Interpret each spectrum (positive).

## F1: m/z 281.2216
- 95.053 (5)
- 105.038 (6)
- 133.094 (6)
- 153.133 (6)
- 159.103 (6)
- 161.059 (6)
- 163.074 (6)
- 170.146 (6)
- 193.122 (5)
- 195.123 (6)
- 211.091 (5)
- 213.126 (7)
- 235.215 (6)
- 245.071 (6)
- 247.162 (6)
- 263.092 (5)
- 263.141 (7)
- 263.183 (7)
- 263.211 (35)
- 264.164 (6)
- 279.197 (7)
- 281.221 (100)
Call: Tentative composition C16H29N2O2+. Elutes at 3.7 min.

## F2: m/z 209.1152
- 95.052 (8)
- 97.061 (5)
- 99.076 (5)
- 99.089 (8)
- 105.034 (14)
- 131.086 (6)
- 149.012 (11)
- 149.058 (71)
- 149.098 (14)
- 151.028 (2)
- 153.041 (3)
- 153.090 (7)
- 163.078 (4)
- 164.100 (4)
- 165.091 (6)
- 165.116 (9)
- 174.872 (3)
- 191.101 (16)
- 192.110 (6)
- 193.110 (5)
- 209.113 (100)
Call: Tentative formulas, best first: C12H17O3+ (score 0.59, explains 41%). Under C12H17O3+: fragments: 165.091 C10H13O2+, 153.090 C9H13O2+, 149.098 C10H13O+, 149.058 C9H9O2+, 131.086 C10H11+, 105.034 C7H5O+. Elutes at 3.6 min.

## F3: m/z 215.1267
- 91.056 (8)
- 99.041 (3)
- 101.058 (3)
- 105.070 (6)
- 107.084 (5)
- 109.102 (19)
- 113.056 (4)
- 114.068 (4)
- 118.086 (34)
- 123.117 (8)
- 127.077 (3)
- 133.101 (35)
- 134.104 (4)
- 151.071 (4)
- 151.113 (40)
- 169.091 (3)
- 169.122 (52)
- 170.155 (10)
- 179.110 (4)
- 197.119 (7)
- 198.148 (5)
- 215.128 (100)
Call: Ion C11H19O4+, likely [M+H]+ of C11H18O4; structure open. (p = 0.80). Elutes at 3.8 min.
Peak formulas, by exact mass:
  215.128 = C11H19O4+ precursor
  197.119 = C11H17O3+ loss of H2O
  169.122 = C10H17O2+ loss of CH2O2
  151.113 = C10H15O+ loss of CH2O2 + H2O
  133.101 = C10H13+ loss of CH6O4
  127.077 = C7H11O2+ loss of C4H8O2
  123.117 = C9H15+ loss of C2H4O4
  109.102 = C8H13+
  107.084 = C8H11+
  105.070 = C8H9+
  101.058 = C5H9O2+
  91.056 = C7H7+

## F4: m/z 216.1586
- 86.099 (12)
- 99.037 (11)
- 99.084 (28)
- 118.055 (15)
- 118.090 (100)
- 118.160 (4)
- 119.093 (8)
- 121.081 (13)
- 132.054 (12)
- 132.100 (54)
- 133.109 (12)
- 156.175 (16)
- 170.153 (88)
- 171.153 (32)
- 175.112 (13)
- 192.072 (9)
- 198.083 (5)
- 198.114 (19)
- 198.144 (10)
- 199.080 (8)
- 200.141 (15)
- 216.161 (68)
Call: Composition C11H22NO3+; not identified further. This scan alone may not settle the call. Elutes at 3.7 min.

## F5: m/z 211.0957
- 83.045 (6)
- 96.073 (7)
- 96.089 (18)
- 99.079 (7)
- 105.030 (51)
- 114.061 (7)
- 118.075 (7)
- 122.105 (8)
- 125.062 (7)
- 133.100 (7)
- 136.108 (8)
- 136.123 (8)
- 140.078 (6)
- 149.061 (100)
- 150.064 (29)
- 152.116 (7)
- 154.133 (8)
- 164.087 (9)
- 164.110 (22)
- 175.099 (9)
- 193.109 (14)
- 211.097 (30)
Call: Composition C11H15O4+; not identified further. This scan alone may not settle the call. Elutes at 3.7 min.

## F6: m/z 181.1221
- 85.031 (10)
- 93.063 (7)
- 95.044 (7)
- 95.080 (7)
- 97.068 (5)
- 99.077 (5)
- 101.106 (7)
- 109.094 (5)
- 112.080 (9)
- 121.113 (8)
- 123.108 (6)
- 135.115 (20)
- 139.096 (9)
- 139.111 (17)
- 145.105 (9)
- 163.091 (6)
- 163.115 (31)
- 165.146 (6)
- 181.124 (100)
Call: Ion C11H17O2+, likely [M+H]+ of C11H16O2; structure open. Elutes at 3.7 min.

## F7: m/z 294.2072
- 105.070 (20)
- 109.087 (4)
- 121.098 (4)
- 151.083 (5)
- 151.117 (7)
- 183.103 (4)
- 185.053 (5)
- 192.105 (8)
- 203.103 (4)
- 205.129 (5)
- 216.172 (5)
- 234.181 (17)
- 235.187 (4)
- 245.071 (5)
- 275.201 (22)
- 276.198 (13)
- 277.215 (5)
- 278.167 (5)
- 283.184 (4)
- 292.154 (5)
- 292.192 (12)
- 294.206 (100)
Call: Tentative composition C17H28NO3+. Elutes at 3.5 min.

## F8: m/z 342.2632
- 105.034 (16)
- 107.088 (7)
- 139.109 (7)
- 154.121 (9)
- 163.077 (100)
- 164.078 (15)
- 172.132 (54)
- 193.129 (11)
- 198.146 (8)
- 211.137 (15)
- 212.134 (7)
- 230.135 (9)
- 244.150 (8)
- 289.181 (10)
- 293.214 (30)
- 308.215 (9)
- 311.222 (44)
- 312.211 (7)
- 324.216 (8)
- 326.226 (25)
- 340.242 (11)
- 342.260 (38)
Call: Tentative formulas, best first: C19H36NO4+ (score 0.64, explains 49%). Under C19H36NO4+: fragments: 311.222 C18H31O4+, 293.214 C18H29O3+, 172.132 C9H18NO2+, 163.077 C10H11O2+, 154.121 C9H16NO+, 105.034 C7H5O+. Neutral losses: CH5N to 311.222. Elutes at 3.6 min.

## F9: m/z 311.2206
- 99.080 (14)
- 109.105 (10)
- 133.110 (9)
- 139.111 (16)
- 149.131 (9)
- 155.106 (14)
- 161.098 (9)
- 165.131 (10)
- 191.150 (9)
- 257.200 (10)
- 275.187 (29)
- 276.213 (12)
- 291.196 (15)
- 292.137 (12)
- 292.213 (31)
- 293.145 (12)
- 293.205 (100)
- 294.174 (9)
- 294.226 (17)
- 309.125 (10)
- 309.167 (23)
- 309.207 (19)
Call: Composition C18H31O4+; not identified further. This scan alone may not settle the call. Elutes at 3.6 min.

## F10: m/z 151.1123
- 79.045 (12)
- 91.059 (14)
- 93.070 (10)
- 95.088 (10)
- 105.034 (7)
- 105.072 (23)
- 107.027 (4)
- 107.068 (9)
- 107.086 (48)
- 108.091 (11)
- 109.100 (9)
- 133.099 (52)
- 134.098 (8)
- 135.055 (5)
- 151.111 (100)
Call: Ion C10H15O+, likely [M+H]+ of C10H14O; structure open. Elutes at 3.8 min.

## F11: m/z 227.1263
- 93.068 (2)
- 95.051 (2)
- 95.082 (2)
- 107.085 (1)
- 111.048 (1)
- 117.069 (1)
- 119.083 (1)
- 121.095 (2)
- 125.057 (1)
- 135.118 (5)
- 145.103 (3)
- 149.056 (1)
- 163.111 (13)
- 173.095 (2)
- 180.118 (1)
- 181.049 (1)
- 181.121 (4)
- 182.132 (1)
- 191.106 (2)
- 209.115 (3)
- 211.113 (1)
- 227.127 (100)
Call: Tentative composition C12H19O4+. (p = 0.90). Elutes at 3.7 min.
Peak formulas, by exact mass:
  227.127 = C12H19O4+ precursor
  191.106 = C12H15O2+ loss of 2 H2O
  181.121 = C11H17O2+ loss of CH2O2
  173.095 = C12H13O+ loss of 3 H2O
  163.111 = C11H15O+ loss of CH2O2 + H2O
  135.118 = C10H15+ loss of C2H4O4
  117.069 = C9H9+
  107.085 = C8H11+
  93.068 = C7H9+

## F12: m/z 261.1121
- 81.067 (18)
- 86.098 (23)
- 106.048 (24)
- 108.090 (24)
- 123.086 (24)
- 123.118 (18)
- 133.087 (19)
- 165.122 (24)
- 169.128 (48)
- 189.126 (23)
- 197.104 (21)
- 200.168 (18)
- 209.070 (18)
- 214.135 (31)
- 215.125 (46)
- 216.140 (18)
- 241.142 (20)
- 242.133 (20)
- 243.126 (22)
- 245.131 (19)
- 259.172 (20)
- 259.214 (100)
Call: Fragments with one fitting formula: 165.122 C6H17N2O3+, 123.118 C9H15+. Elutes at 3.6 min.

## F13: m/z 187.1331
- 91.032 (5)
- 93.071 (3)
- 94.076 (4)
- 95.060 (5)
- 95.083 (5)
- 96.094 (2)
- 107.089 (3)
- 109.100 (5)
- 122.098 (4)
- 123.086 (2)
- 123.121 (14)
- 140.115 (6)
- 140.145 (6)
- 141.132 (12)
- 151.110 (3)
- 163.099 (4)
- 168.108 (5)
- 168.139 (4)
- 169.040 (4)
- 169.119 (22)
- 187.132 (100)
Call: Tentative composition C10H19O3+. Elutes at 3.6 min.

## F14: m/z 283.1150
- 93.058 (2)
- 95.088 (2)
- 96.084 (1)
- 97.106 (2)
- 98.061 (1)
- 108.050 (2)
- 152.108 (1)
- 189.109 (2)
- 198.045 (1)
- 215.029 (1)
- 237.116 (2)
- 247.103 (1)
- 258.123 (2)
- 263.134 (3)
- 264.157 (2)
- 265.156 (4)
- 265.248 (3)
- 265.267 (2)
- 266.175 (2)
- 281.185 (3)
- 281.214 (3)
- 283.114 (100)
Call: Composition C12H20NaO6+; not identified further. This ion alone may not settle the call. Elutes at 3.6 min.

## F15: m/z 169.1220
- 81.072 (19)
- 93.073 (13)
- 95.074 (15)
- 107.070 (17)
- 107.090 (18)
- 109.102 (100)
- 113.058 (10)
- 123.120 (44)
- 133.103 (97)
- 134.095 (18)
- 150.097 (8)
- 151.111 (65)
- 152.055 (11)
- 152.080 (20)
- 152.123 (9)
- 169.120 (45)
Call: Composition C10H17O2+; not identified further. This scan alone may not settle the call. Elutes at 3.8 min.

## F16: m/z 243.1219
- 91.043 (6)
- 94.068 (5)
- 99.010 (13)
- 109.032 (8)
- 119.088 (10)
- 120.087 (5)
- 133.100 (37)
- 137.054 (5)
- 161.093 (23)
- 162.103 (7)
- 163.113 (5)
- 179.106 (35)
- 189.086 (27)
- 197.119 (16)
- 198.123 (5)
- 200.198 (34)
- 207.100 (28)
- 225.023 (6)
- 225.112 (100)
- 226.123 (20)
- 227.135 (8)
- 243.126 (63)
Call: Tentative formulas, best first: C12H19O5+ (score 0.88, explains 42%); C13H15N4O+ (score 0.11, explains 45%). The first would be C12H18O5 as [M+H]+. Under C12H19O5+: fragment formulas: 225.112 C12H17O4+, 207.100 C12H15O3+, 197.119 C11H17O3+, 179.106 C11H15O2+, 163.113 C11H15O+, 133.100 C10H13+. Neutral losses: H2O to 225.112, 2 H2O to 207.100, CH2O2 to 197.119, CH2O2 + H2O to 179.106. Elutes at 3.5 min.

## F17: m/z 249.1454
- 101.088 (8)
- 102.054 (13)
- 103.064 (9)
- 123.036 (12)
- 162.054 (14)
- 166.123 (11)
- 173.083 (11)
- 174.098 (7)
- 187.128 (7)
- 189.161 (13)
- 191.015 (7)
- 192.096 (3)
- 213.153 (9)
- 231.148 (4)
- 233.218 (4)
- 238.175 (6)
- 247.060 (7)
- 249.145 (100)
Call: Tentative composition C15H21O3+. This scan alone may not settle the call. Elutes at 3.6 min.

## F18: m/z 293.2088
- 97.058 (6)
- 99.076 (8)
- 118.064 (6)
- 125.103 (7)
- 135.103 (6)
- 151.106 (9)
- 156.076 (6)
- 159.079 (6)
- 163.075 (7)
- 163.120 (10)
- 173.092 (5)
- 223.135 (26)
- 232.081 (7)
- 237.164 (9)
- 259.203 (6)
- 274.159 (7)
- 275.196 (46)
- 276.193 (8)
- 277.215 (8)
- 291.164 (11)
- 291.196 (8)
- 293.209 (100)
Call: Tentative composition C18H29O3+. This scan alone may not settle the call. Elutes at 3.7 min.

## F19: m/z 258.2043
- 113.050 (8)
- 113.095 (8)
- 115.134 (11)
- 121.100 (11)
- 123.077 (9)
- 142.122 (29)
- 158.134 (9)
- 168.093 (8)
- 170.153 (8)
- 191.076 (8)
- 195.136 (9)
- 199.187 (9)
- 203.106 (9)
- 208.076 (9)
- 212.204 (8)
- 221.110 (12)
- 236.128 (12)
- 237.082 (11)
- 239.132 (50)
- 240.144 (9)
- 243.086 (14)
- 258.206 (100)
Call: Tentative composition C14H28NO3+. This scan alone may not settle the call. Elutes at 3.6 min.

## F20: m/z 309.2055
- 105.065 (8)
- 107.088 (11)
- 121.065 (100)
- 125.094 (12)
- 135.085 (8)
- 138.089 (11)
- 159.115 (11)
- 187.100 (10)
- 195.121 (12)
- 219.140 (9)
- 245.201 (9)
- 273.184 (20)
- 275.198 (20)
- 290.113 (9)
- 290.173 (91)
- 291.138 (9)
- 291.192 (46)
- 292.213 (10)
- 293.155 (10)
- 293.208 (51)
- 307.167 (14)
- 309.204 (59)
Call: Tentative composition C18H29O4+. Elutes at 3.5 min.

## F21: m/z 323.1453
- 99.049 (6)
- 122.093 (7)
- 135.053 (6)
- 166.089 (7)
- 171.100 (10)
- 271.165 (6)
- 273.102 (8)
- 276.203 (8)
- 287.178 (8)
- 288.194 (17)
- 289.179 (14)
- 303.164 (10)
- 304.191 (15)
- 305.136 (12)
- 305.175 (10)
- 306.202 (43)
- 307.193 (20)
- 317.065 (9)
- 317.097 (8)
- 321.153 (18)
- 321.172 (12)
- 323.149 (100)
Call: Tentative composition C17H23O6+. This spectrum alone may not be enough to confirm it. Elutes at 3.5 min.

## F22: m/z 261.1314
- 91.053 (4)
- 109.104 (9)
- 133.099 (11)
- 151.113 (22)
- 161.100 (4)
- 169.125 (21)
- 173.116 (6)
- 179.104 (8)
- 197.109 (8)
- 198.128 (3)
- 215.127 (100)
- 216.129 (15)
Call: Tentative composition C12H21O6+. This scan alone may not settle the call. (p = 0.78). Elutes at 3.6 min.
Peak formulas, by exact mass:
  215.127 = C11H19O4+ loss of CH2O2
  173.116 = C9H17O3+ loss of C3H4O3
  151.113 = C10H15O+
  91.053 = C7H7+

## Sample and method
Species: Homo sapiens
Instrument: maXis
Extract: 80% methanol
Treatment: decomposition of donor body outdoors
Material: skin swab
Clinical group: deceased
Method: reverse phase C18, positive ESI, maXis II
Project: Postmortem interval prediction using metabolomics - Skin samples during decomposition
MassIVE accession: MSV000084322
